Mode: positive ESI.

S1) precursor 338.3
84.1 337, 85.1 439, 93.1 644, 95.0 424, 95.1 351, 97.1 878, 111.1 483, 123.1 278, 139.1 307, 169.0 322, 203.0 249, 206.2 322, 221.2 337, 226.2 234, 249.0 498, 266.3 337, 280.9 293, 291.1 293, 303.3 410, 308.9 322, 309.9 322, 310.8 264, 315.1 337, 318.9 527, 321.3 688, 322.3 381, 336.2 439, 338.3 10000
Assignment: Best ion formula, uncertain: C22H44NO+. A better scan would help confirm this. RT 11.3 min.

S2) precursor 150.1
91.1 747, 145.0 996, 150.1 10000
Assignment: Best ion formula, uncertain: C10H16N+. A better scan would help confirm this. RT 12.7 min.

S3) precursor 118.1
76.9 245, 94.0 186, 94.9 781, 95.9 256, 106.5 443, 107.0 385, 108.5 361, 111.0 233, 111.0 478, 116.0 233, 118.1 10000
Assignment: Best ion formula, uncertain: C5H12NO2+. A better scan would help confirm this. RT 12.7 min.

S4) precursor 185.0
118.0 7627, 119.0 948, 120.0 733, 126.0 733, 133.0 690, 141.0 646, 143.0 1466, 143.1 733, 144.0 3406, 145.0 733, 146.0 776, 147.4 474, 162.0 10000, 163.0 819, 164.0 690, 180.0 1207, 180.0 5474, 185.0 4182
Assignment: Likely inorganic or metal-containing ion. A better scan would help confirm this. RT 12.3 min.

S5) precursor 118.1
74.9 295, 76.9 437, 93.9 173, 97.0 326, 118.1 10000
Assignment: Best ion formula, uncertain: C5H12NO2+. A better scan would help confirm this. RT 12.2 min.

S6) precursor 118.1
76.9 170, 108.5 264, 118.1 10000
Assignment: Best ion formula, uncertain: C5H12NO2+. A better scan would help confirm this. RT 12.2 min.

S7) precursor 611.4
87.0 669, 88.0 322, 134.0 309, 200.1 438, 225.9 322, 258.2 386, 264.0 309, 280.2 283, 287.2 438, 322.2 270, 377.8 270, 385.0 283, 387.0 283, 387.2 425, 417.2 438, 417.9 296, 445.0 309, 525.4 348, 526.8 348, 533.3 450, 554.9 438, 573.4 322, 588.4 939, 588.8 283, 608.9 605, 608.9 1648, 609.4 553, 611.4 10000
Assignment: Best ion formula, uncertain: C35H56NaO7+. Another ion of the same compound would help confirm this. RT 10.9 min.

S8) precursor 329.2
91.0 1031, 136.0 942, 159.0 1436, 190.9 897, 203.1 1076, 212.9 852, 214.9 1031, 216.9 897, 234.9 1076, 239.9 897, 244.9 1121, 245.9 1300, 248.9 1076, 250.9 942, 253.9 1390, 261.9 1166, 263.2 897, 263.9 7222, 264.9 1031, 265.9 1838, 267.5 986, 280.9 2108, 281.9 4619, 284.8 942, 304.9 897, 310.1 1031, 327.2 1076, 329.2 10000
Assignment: Best ion formula, uncertain: C16H25O7+. The call may need more than this one scan. RT 12.5 min.

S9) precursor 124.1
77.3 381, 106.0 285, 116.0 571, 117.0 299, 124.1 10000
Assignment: Best ion formula, uncertain: C6H10N3+. A better scan would help confirm this. RT 11.5 min.

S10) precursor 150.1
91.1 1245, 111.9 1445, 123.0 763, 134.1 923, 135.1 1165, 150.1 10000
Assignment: Best ion formula, uncertain: C10H16N+. A better scan would help confirm this. RT 12.7 min.

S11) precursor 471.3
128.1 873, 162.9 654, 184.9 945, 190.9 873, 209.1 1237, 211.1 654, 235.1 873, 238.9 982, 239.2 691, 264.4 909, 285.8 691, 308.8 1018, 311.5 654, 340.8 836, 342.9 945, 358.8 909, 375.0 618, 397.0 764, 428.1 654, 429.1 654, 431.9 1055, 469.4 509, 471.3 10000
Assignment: Best ion formula, uncertain: C26H47O7+. The call may need more than this one scan. RT 12.6 min.

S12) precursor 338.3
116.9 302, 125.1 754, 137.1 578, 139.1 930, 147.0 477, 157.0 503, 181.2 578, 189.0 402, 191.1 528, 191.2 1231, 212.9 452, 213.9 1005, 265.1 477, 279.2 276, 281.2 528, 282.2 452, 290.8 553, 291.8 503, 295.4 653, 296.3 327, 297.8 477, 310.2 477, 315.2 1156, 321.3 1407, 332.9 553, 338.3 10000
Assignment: Ion formula C22H44NO+; adduct and structure open. A better scan would help confirm this. RT 11.3 min.

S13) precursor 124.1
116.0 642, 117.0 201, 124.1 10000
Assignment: Ion formula C6H10N3+; adduct and structure open. A better scan would help confirm this. RT 12.0 min.

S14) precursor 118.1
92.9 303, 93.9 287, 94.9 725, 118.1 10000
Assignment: Best ion formula, uncertain: C5H12NO2+. A better scan would help confirm this. RT 12.1 min.

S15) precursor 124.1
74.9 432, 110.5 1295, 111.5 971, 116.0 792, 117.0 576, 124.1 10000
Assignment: Best ion formula, uncertain: C6H10N3+. A better scan would help confirm this. RT 11.0 min.

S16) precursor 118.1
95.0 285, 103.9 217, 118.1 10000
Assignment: Best ion formula, uncertain: C5H12NO2+. A better scan would help confirm this. RT 12.7 min.

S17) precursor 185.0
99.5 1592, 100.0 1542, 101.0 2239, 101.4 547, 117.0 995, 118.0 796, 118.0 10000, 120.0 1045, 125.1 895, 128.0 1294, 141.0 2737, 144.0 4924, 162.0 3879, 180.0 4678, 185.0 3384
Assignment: Likely inorganic or metal-containing ion. A better scan would help confirm this. RT 12.2 min.

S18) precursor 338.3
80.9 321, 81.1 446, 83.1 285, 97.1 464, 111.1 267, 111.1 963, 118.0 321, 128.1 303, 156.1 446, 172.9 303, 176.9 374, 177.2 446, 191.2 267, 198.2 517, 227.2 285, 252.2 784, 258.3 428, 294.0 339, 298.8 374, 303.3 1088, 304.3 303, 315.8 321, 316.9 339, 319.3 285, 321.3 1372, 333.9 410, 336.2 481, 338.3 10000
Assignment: Best ion formula, uncertain: C22H44NO+. A better scan would help confirm this. RT 11.3 min.

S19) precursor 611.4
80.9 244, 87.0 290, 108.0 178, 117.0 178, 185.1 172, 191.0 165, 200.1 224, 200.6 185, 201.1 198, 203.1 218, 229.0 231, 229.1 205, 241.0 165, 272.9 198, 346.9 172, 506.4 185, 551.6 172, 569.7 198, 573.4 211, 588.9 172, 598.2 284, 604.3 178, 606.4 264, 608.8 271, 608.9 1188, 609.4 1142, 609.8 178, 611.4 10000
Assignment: Best ion formula, uncertain: C35H56NaO7+. Another ion of the same compound would help confirm this. RT 10.9 min.

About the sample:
Instrument: maXis
Study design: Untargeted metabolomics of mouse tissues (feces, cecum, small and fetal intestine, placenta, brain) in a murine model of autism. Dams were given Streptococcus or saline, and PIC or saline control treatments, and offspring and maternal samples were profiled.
Run type: blank
Study: CalTech murine model autism study
Tags: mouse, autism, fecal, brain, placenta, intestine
